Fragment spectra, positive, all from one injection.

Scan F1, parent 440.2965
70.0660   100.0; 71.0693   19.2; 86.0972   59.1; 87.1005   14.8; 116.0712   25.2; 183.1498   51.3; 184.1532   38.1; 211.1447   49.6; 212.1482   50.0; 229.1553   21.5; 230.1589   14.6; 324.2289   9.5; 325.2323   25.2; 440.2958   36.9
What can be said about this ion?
Ion C22H39N4O5+, likely [M+H]+ of C22H38N4O5; structure open. Likely class: Polypeptides. What was isolated is the M+1 isotope of that ion. (p = 0.93). Eluted at 7.7 min.

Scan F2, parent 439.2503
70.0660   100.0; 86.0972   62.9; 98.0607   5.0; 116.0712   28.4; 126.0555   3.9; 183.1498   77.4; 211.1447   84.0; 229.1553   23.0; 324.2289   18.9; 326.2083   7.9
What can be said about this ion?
Low-mass fragments fit 116.0712 C5H10NO2+, 98.0607 C5H8NO+, 86.0972 C5H12N+. Formula: undetermined. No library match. Eluted at 7.7 min.

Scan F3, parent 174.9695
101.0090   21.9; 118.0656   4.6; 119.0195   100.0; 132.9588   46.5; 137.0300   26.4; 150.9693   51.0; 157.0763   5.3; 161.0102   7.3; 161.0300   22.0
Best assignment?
Reads as iron adduct ion (FeC4H7O4+). (p = 0.69). Eluted at 7.6 min.

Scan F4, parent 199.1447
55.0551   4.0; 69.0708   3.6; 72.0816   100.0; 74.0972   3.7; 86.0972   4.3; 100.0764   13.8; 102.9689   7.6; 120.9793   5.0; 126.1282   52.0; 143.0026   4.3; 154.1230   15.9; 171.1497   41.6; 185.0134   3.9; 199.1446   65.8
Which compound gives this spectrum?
Tentatively 3,6-Diisopropylpiperazine-2,5-dione, CC(C)C1NC(=O)C(C(C)C)NC1=O or a related isomer (C10H18N2O2, [M+H]+). Likely class: Carboxylic acids and derivatives. (p = 0.51). Eluted at 7.5 min.
Fragment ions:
- 55.0551: C4H7+ (C6H12N2O2 lost)
- 72.0816: C4H10N+ (C6H9NO2 lost)
- 86.0972: C5H12N+ (C5H7NO2 lost)
- 100.0764: C5H10NO+ (C5H9NO lost)
- 126.1282: C8H16N+ (C2H3NO2 lost)
- 154.1230: C9H16NO+ (CH3NO lost)
- 171.1497: C9H19N2O+ (CO lost)
- 199.1446: precursor
Candidates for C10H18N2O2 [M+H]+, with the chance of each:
- 3,6-Diisopropylpiperazine-2,5-dione, CC(C)C1NC(=O)C(C(C)C)NC1=O (0.51)
- something else (0.49)

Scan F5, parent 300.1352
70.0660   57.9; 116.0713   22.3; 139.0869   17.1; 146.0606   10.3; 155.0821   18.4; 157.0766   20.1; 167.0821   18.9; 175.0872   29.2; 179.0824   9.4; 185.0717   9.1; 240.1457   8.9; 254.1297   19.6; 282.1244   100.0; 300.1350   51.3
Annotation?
Tentatively O=C1C2CC3(O)c4ccccc4NC3N2C(=O)C2CCCN12 or a related isomer (C16H17N3O3, [M+H]+). Likely class: Indoles and derivatives. (p = 0.52). Eluted at 7.1 min.
Fragment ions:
- 70.0660: C4H8N+
- 116.0713: C5H10NO2+ (C11H8N2O lost)
- 139.0869: C7H11N2O+ (C9H7NO2 lost)
- 146.0606: C9H8NO+ (C7H10N2O2 lost)
- 155.0821: C7H11N2O2+ (C9H7NO lost)
- 157.0766: C10H9N2+ (C6H9NO3 lost)
- 167.0821: C8H11N2O2+ (C8H7NO lost)
- 175.0872: C10H11N2O+ (C6H7NO2 lost)
- 179.0824: C9H11N2O2+ (C7H7NO lost)
- 185.0717: C11H9N2O+ (C5H9NO2 lost)
- 254.1297: C15H16N3O+ (CH2O2 lost)
- 282.1244: C16H16N3O2+ (H2O lost)
- 300.1350: precursor
Candidates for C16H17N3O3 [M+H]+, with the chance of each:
- O=C1C2CC3(O)c4ccccc4NC3N2C(=O)C2CCCN12 (0.52)
- something else (0.48)

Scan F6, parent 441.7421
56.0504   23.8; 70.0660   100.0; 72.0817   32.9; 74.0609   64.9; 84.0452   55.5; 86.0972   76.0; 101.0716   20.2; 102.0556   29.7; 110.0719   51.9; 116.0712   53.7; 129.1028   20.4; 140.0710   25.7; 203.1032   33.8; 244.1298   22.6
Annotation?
Low-mass fragments fit 140.0710 C7H10NO2+, 129.1028 C6H13N2O+, 116.0712 C5H10NO2+, 110.0719 C5H8N3+, 102.0556 C4H8NO2+, 101.0716 C4H9N2O+, 86.0972 C5H12N+, 84.0452 C4H6NO+. Formula: undetermined. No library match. Eluted at 7.3 min.

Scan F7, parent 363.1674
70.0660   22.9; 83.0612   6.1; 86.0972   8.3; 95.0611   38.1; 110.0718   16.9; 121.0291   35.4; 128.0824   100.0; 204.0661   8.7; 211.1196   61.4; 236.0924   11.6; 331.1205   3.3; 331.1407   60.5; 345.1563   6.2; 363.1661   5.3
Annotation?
Tentative composition C17H23N4O5+. (p = 0.67). Eluted at 7.1 min.
Fragment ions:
- 70.0660: C4H8N+
- 83.0612: C4H7N2+
- 86.0972: C5H12N+
- 95.0611: C5H7N2+
- 110.0718: C5H8N3+
- 121.0291: C7H5O2+
- 128.0824: C5H10N3O+
- 204.0661: C11H10NO3+ (C6H13N3O2 lost)
- 211.1196: C9H15N4O2+ (C8H8O3 lost)
- 236.0924: C12H14NO4+ (C5H9N3O lost)
- 331.1407: C16H19N4O4+ (CH4O lost)
- 345.1563: C17H21N4O4+ (H2O lost)
- 363.1661: precursor

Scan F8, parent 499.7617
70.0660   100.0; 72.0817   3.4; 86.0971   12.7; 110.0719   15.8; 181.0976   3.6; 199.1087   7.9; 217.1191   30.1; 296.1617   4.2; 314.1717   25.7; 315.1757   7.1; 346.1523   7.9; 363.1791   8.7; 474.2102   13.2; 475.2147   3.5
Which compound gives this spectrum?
Low-mass fragments fit 110.0719 C5H8N3+, 86.0971 C5H12N+. Formula: undetermined. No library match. Eluted at 6.8 min.

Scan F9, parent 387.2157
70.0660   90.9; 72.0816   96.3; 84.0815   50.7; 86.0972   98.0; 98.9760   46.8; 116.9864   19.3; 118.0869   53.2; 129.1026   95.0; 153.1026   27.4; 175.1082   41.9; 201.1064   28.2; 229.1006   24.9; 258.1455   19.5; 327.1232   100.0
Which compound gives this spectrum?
Low-mass fragments fit 153.1026 C8H13N2O+, 129.1026 C6H13N2O+, 118.0869 C5H12NO2+, 86.0972 C5H12N+, 84.0815 C5H10N+. Formula: undetermined. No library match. Eluted at 7.3 min.

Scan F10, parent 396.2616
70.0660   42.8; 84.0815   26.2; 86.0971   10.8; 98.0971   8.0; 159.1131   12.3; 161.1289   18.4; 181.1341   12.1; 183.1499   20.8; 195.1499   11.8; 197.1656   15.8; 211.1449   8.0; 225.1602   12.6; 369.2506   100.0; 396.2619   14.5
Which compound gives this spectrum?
Precursor loses HCN to 369.2506. Low-mass fragments fit 161.1289 C7H17N2O2+, 159.1131 C7H15N2O2+, 98.0971 C6H12N+, 86.0971 C5H12N+, 84.0815 C5H10N+. Formula: undetermined. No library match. Eluted at 7.5 min.

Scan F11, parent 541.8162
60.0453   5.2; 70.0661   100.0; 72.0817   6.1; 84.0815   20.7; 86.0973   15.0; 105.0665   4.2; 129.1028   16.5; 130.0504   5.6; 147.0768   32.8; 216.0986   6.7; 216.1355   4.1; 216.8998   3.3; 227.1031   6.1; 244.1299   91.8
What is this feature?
Low-mass fragments fit 147.0768 C5H11N2O3+, 130.0504 C5H8NO3+, 129.1028 C6H13N2O+, 86.0973 C5H12N+, 84.0815 C5H10N+. Formula: undetermined. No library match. Eluted at 6.9 min.

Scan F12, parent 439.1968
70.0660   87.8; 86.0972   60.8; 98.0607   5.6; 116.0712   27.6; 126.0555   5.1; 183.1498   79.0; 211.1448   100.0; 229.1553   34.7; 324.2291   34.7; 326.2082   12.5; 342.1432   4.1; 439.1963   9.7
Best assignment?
Ion C21H28N4NaO5+, likely [M+Na]+ of C21H28N4O5; structure open. Likely class: Polypeptides. This ion alone may not settle the call. (p = 0.87). Eluted at 6.9 min.
Fragment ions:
- 70.0660: C4H8N+
- 86.0972: C5H12N+
- 98.0607: C5H8NO+
- 116.0712: C5H10NO2+
- 126.0555: C6H8NO2+
- 183.1498: C10H19N2O+
- 211.1448: C11H19N2O2+
- 229.1553: C11H21N2O3+
- 342.1432: C16H21N3NaO4+ (C5H7NO lost)
- 439.1963: precursor

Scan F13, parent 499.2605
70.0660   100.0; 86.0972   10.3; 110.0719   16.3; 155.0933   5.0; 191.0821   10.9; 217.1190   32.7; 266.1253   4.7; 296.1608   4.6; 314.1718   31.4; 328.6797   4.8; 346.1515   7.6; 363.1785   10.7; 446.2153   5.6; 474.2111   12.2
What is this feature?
Low-mass fragments fit 110.0719 C5H8N3+, 86.0972 C5H12N+. Formula: undetermined. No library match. Eluted at 6.7 min.

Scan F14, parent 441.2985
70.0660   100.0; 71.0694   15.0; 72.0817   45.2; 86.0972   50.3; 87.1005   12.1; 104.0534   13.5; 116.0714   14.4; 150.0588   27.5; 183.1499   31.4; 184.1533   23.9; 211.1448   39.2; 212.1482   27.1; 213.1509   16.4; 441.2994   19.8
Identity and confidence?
Low-mass fragments fit 116.0714 C5H10NO2+, 86.0972 C5H12N+. Formula: undetermined. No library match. Eluted at 7.7 min.

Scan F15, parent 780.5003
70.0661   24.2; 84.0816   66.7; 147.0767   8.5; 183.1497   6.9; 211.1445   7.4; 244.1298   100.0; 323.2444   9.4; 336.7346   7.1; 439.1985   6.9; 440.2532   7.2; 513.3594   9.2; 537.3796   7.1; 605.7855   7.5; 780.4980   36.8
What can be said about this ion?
Low-mass fragments fit 147.0767 C5H11N2O3+, 84.0816 C5H10N+. Formula: undetermined. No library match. Eluted at 6.9 min.

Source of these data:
Organism or sample type: Pseudomonas fluorescens
Acquired on: Q Exactive
Preparation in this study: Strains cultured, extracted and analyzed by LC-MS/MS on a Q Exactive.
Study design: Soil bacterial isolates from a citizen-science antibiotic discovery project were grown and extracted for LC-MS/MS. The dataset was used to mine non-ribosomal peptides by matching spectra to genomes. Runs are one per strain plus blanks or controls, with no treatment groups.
Strain: FW300-N2E3
Dataset: Tiny Earth JGI strains Batch 1
